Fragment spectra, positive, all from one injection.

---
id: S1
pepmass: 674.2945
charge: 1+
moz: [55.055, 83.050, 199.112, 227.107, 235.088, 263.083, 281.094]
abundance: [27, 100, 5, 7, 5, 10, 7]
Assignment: Likely formula C32H45ClO12 ([M+NH4]+, ion C32H49ClNO12+). This ion alone may not settle the call. Retention 7.9 min.
Peaks:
- 55.055: C4H7+
- 83.050: C5H7O+
- 199.112: C14H15O+
- 227.107: C15H15O2+
- 235.088: C14H16ClO+
- 263.083: C15H16ClO2+
- 281.094: C15H18ClO3+

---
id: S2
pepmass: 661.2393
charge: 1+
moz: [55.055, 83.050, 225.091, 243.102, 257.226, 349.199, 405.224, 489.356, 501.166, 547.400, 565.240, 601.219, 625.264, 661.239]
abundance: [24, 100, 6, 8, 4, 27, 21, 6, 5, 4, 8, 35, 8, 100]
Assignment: Precursor loses C2H4O2 to 601.219. By mass alone: 83.050 C5H7O+, 55.055 C4H7+. Formula candidates: C35H37N2O11+, score 0.11. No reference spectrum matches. Retention 8.0 min.

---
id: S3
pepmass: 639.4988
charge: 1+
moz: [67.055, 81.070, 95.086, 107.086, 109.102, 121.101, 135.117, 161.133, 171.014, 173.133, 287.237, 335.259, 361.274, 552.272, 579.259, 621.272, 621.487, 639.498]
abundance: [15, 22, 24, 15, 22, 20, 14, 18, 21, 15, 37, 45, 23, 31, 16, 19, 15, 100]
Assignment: Tentative composition C41H67O5+. Retention 8.3 min.
Peaks:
- 67.055: C5H7+
- 81.070: C6H9+
- 95.086: C7H11+
- 107.086: C8H11+
- 109.102: C8H13+
- 121.101: C9H13+
- 135.117: C10H15+
- 161.133: C12H17+
- 173.133: C13H17+
- 287.237: C20H31O+
- 335.259: C21H35O3+
- 361.274: C23H37O3+
- 621.487: C41H65O4+ (H2O lost)
- 639.498: C41H67O5+ precursor

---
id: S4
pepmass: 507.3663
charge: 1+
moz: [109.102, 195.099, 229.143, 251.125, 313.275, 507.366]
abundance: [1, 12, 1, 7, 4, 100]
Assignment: Tentative composition C28H52NaO6+. Retention 8.3 min.
Peaks:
- 109.102: C8H13+
- 195.099: C9H16NaO3+
- 229.143: C12H21O4+
- 251.125: C12H20NaO4+
- 313.275: C19H37O3+ (C9H15NaO3 lost)
- 507.366: C28H52NaO6+ precursor

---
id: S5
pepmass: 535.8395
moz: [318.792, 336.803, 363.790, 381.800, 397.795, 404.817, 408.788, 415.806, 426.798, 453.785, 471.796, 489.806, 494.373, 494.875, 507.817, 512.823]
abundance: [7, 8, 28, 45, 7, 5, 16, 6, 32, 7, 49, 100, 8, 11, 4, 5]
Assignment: Reads as inorganic or metal-containing ion. Retention 8.5 min.

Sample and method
Source: Arnoglossum plantagineum
Mass spectrometer: Orbitrap Fusion
Study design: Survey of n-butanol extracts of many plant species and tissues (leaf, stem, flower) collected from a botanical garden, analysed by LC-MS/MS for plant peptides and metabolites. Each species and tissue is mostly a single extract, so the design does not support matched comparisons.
Material: stem
Setting: botanical garden, adult live plants
Title: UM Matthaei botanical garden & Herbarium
Tags: Plant peptides
